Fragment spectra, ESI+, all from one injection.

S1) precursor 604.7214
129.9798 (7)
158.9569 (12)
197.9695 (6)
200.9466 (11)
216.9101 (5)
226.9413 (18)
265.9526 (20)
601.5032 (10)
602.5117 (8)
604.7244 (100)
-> Reads as inorganic or metal-containing ion. Confidence 0.80. Retention 10.2 min.

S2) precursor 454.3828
83.0825 (3)
85.0269 (61) C4H5O2+
86.0302 (4)
95.0841 (3) C7H11+
107.0843 (2)
144.0994 (11) C7H14NO2+
269.1701 (2)
293.2784 (3) C20H37O+
395.3097 (7) C24H43O4+ loss of C3H9N
454.3830 (100) C27H52NO4+ (precursor)
-> Tentatively the lipid CAR 20:1 (C27H52NO4, [M]+). Confidence 0.61. Retention 7.5 min.

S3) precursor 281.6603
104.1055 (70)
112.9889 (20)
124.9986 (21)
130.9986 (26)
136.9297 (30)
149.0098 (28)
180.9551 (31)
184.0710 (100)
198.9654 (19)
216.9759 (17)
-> Reads as inorganic or metal-containing ion. This scan alone may not settle the call. Confidence 0.53. Retention 7.1 min.

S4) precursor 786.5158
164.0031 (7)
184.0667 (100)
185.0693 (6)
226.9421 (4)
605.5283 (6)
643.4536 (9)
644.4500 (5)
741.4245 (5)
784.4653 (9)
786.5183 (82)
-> Tentative composition C42H77NO10P+. This scan alone may not settle the call. Retention 9.5 min.

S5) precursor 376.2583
86.0593 (20) C4H8NO+
117.0677 (24) C9H9+
119.0835 (57) C9H11+
131.0832 (14) C10H11+
145.0986 (100) C11H13+
146.1021 (12)
159.1145 (56) C12H15+
160.1191 (6)
185.1292 (9) C14H17+
376.2605 (9) C26H34NO+ (precursor)
-> C26H34NO+; most likely C26H33NO as [M+H]+. No structure assigned. Confidence 0.88. Retention 7.5 min.

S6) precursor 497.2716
89.0587 (4)
133.0829 (5)
184.0690 (4)
283.1701 (3)
385.1566 (2)
441.2085 (27) C24H35NaO4P+ loss of C4H8
442.2118 (4)
443.2149 (3)
495.3151 (3)
497.2713 (100) C28H43NaO4P+ (precursor)
-> C28H43NaO4P+; most likely C28H43O4P as [M+Na]+. No structure assigned. Another ion of the same compound would help confirm this. Confidence 0.71. Retention 8.0 min.

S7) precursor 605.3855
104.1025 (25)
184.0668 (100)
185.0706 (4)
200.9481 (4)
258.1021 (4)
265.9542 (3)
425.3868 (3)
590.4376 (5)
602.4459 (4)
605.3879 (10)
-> Tentative composition C30H58N2O8P+. This scan alone may not settle the call. Some main peaks are unassigned, so the spectrum may be mixed. Retention 9.4 min.

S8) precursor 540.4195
102.0900 (10) C5H12NO+
123.1148 (17) C9H15+
184.0706 (22)
283.2593 (30) C18H35O2+
284.2642 (6)
340.3163 (100) C21H42NO2+
341.3218 (22)
366.3349 (5) C23H44NO2+
538.3825 (4)
540.4211 (24) C31H58NO6+ (precursor)
-> C31H58NO6+; most likely C31H57NO6 as [M+H]+. No structure assigned. Likely class: Fatty Acyls. This scan alone may not settle the call. Confidence 0.75. Retention 7.3 min.
Candidates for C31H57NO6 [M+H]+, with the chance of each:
  CCCCCCCCCCCCCCCC(=O)OCCN1C(C)(C)CC(OC(=O)CCC(=O)O)CC1(C)C (in silico) 0.18
  other 0.82

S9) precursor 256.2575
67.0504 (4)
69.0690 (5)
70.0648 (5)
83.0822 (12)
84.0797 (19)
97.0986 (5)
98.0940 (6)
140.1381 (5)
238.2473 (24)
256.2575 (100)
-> Neutral losses: H2O to 238.2473. No confident formula. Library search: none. Retention 8.7 min.

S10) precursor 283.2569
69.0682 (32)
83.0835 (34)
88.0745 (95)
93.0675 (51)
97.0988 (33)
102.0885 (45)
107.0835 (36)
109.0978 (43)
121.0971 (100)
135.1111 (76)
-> Low-mass fragments fit 83.0835 C6H11+, 69.0682 C5H9+. No confident formula. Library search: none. Retention 8.5 min.

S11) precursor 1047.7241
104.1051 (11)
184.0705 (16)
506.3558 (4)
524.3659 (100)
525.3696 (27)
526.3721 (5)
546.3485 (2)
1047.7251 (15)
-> Ion formula C52H109N2O14P2+; adduct and structure open. Some main peaks are unassigned, so the spectrum may be mixed. Retention 7.1 min.

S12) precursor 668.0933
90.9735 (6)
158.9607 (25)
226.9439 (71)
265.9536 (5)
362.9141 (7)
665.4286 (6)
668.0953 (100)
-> Reads as inorganic or metal-containing ion. Confidence 0.80. Retention 10.2 min.

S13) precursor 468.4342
85.0614 (4)
102.0894 (14) C5H12NO+
123.1133 (6)
311.2896 (69) C20H39O2+
312.2926 (16)
328.3151 (15) C20H42NO2+
368.3475 (100) C23H46NO2+
369.3503 (29)
370.3540 (4)
468.4328 (70) C29H58NO3+ (precursor)
-> [M+H]+ of C29H57NO3; a weak lead is CCCCCCCCCCCCCCCCCC(=O)OCCN1C(C)(C)CC(O)CC1(C)C or something close to it. Confidence 0.63. Retention 7.8 min.
Candidates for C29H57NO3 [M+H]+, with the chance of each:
  CCCCCCCCCCCCCCCCCC(=O)OCCN1C(C)(C)CC(O)CC1(C)C 0.63
  other 0.37

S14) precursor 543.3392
86.0955 (7) C5H12N+
104.1057 (41) C5H14NO+
146.9790 (15)
184.0707 (3)
341.3011 (18) C21H41O3+
342.3039 (3)
487.2743 (100) C20H44N2O9P+ loss of C4H8
488.2776 (16)
506.3552 (6)
543.3401 (5) C24H52N2O9P+ (precursor)
-> Tentatively the lipid LPS 18:0 (C24H48NO9P, [M+NH4]+). Another ion of the same compound would help confirm this. Confidence 0.55. Retention 7.0 min.

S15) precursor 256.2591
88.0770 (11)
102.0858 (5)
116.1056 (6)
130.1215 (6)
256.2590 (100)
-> Ion formula C16H34NO+; adduct and structure open. This scan alone may not settle the call. Retention 7.7 min.

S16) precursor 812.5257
146.9781 (9)
184.0688 (100)
185.0716 (6)
629.4627 (20)
630.4667 (9)
751.5094 (4)
753.4543 (18) C39H71NaO10P+ loss of C3H9N
754.4559 (9)
810.5807 (7)
812.5257 (12) C42H80NNaO10P+ (precursor)
-> Tentative composition C42H80NNaO10P+. Confidence 0.62. Retention 8.5 min.

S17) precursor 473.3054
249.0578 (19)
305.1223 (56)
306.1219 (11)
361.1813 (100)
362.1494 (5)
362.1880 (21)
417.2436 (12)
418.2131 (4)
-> Neutral losses: C4H8 to 417.2436. Formula candidates: C25H45O8+ 0.14. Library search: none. Retention 9.2 min.

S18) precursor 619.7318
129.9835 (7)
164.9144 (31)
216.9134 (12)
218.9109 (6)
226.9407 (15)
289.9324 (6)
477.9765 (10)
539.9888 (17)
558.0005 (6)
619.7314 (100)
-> Reads as inorganic or metal-containing ion. This scan alone may not settle the call. Confidence 0.78. Retention 10.1 min.

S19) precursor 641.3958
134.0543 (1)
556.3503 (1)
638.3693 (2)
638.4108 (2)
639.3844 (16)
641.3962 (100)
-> Tentative composition C36H58NaO8+. This scan alone may not settle the call. Retention 8.4 min.

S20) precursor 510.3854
86.0933 (12)
98.9824 (8) H4O4P+
104.1052 (100) C5H14NO+
124.9979 (28) C2H6O4P+
166.0605 (9) C5H13NO3P+
181.0237 (7) C5H10O5P+
184.0702 (98) C5H15NO4P+
240.0935 (9)
508.3723 (29)
510.3875 (76) C26H57NO6P+ (precursor)
-> Probably LPC O-18:0, C26H56NO6P, as [M+H]+. Confidence 0.76. Retention 7.2 min.

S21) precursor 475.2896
160.0019 (5)
184.0695 (7)
251.0419 (100) C12H12O4P+
252.0461 (14)
307.1044 (91) C16H20O4P+
308.1072 (14)
363.1668 (85) C20H28O4P+
364.1703 (13)
419.2314 (5) C24H36O4P+ loss of C4H8
473.3104 (6)
-> Tentatively bis(2,4-ditert-butylphenyl) hydrogen phosphate, CC(C)(C)c1ccc(OP(=O)(O)Oc2ccc(C(C)(C)C)cc2C(C)(C)C)c(C(C)(C)C)c1 (C28H43O4P, [M+H]+). Confidence 0.57. Retention 7.8 min.
Candidates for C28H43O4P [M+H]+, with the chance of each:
  bis(2,4-ditert-butylphenyl) hydrogen phosphate, CC(C)(C)c1ccc(OP(=O)(O)Oc2ccc(C(C)(C)C)cc2C(C)(C)C)c(C(C)(C)C)c1 0.57
  other 0.43

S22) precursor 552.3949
86.0958 (3)
104.1048 (28) C5H14NO+
105.1084 (3)
124.9985 (6) C2H6O4P+
184.0707 (100) C5H15NO4P+
185.0727 (7)
258.1075 (2)
369.3293 (5) C23H45O3+
534.3805 (6)
552.3961 (32) C28H59NO7P+ (precursor)
-> C28H59NO7P+; most likely C28H58NO7P as [M+H]+. No structure assigned. Confidence 0.97. Retention 7.7 min.

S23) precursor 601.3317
98.9832 (4)
155.0087 (16) C3H8O5P+
173.0202 (5)
184.0710 (4)
261.0345 (3)
267.2628 (5)
335.0731 (3)
341.3017 (100) C21H41O3+
342.3055 (29)
546.3461 (3)
-> Probably LPI 18:0, C27H53O12P, as [M+H]+. Confidence 0.77. Retention 6.9 min.

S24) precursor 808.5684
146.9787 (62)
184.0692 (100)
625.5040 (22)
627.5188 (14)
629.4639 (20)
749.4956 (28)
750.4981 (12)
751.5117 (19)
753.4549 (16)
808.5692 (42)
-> Neutral losses: C3H9N to 749.4956. No confident formula. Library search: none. Retention 8.4 min.

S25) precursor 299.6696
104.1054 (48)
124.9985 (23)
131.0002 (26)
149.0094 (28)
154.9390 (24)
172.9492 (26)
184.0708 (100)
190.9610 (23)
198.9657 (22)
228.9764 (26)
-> No confident formula. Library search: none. Retention 7.0 min.

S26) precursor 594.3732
184.0305 (4)
184.0703 (100) C5H15NO4P+
185.0723 (7)
517.3732 (4)
591.4014 (19)
592.4072 (10)
594.3725 (8) C29H57NO9P+ (precursor)
-> Tentatively the lipid PC 21:1;O (C29H56NO9P, [M+H]+). This scan alone may not settle the call. Confidence 0.50. Retention 6.9 min.

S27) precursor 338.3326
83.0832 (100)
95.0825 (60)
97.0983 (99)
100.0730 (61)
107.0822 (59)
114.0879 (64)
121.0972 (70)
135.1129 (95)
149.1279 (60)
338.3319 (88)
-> Low-mass fragments fit 83.0832 C6H11+. No confident formula. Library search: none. Retention 9.2 min.

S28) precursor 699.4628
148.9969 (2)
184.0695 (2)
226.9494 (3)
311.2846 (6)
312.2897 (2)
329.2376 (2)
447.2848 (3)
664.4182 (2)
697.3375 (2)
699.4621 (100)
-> Tentative composition C37H68N2O8P+. Retention 8.9 min.

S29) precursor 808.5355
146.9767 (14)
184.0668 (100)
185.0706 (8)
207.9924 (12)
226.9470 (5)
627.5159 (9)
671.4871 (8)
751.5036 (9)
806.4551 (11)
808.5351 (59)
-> Tentative composition C45H79NO9P+. This scan alone may not settle the call. Retention 9.5 min.

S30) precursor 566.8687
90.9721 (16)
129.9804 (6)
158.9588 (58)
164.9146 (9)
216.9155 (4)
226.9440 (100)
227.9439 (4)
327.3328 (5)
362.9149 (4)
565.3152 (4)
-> Reads as inorganic or metal-containing ion. Confidence 0.80. Retention 10.1 min.

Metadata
Organism: Mus musculus
Mass spectrometer: impact
Preparation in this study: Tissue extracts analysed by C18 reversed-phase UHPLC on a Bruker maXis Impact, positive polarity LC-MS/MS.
Method: C18 RP-UHPLC positive maXis Impact
Treatment: Candida colonization
Material: cervix
MassIVE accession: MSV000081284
